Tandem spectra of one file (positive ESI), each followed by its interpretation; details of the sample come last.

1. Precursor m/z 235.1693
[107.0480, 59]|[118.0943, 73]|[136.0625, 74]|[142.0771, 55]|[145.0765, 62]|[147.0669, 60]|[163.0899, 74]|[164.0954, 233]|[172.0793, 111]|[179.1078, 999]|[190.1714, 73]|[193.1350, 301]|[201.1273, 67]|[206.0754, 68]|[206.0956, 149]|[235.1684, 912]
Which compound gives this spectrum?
Tentative composition C15H23O2+. This scan alone may not settle the call. It comes off at 507 s.

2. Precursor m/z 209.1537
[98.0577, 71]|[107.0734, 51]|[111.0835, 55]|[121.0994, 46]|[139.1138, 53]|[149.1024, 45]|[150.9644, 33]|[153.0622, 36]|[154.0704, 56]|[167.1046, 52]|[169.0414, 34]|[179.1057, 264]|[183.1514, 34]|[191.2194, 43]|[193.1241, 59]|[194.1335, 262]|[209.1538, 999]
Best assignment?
The ion is C13H21O2+. This scan alone may not settle the call. It comes off at 478 s.

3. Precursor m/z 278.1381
[105.0674, 31]|[107.0502, 33]|[120.0818, 484] "C8H10N+"|[121.0339, 36]|[121.0871, 88]|[133.1045, 30]|[145.0975, 42]|[149.0253, 999]|[150.0295, 132]|[155.0860, 31]|[157.0868, 30]|[166.0867, 44] "C9H12NO2+"|[185.0800, 43] "C9H13O4+ loss of C6H7N"|[186.1012, 54]|[203.0885, 31]|[233.0707, 35]|[233.1330, 68]|[276.1475, 41]
Which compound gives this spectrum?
C15H20NO4+; most likely C15H19NO4 as [M+H]+. No structure assigned. Likely class: Carboxylic acids and derivatives. This scan alone may not settle the call. It comes off at 522 s.

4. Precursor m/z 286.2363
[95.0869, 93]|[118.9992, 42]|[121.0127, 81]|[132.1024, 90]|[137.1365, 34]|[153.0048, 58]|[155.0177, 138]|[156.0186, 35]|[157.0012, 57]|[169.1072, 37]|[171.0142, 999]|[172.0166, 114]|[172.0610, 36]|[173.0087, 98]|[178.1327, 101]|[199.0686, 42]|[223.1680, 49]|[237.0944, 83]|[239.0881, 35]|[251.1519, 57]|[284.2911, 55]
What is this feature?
By mass alone: 132.1024 C6H14NO2+. No confident formula. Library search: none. It comes off at 527 s.

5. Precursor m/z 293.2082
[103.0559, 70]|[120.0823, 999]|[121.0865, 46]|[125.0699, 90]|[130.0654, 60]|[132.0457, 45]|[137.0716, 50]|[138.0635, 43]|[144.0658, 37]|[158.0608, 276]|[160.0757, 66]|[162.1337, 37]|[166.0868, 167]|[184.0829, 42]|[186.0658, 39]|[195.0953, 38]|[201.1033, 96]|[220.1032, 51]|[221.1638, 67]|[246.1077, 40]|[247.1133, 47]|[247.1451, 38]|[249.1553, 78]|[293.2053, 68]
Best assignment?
No confident formula. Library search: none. It comes off at 509 s.

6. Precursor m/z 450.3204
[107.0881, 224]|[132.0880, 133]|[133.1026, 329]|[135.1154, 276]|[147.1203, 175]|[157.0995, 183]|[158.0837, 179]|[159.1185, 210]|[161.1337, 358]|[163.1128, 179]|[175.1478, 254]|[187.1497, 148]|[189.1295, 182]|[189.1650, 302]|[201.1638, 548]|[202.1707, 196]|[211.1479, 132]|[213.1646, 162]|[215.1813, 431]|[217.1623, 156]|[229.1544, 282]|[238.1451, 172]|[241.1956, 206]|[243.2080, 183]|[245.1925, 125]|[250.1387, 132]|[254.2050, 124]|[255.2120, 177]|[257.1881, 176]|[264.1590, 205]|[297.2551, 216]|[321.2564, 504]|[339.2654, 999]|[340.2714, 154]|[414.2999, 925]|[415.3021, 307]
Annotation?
Losses from the precursor: 2 H2O to 414.2999. No confident formula. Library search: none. It comes off at 512 s.

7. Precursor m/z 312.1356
[167.0609, 60] "C11H7N2+"|[168.0596, 46]|[181.0789, 64]|[185.0712, 999] "C11H9N2O+"|[186.0737, 88]|[194.0685, 46]|[196.0601, 43]|[210.0594, 44]|[213.0657, 225] "C12H9N2O2+ loss of C5H9NO"|[214.0645, 66]|[215.0681, 47]|[233.0765, 48]|[248.1187, 110] "C16H14N3+ loss of CH2O2 + H2O"|[249.1215, 61]|[253.1965, 43]|[266.1268, 628]|[267.1341, 90]|[268.0990, 41]|[268.1594, 80]|[270.1080, 47]
Annotation?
C17H18N3O3+; most likely C17H17N3O3 as [M+H]+. No structure assigned. This scan alone may not settle the call. It comes off at 519 s.
Chance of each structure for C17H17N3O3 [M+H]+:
0.28 CC(C)C(NC(=O)c1cc2c(cn1)[nH]c1ccccc12)C(=O)O
0.08 CC(C)C(NC(=O)c1nccc2c1[nH]c1ccccc12)C(=O)O (in silico)
0.64 other

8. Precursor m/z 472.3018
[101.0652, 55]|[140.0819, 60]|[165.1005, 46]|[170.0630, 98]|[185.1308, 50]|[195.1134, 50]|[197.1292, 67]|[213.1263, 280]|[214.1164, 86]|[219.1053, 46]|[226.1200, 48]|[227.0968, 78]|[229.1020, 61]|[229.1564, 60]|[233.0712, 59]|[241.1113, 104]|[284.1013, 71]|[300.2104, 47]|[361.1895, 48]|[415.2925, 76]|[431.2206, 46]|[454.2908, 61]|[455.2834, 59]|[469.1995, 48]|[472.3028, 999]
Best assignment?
Tentative composition C26H43NNaO5+. This scan alone may not settle the call. It comes off at 513 s.

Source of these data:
Organism: Cutibacterium acnes
Instrument: maXis
Strain: KPA171202
Setting: anaerobic culture
Material: culture supernatant XAD16 extract
Method: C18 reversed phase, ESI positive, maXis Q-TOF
Medium: BHI liquid medium
Treatment: monoculture
Study: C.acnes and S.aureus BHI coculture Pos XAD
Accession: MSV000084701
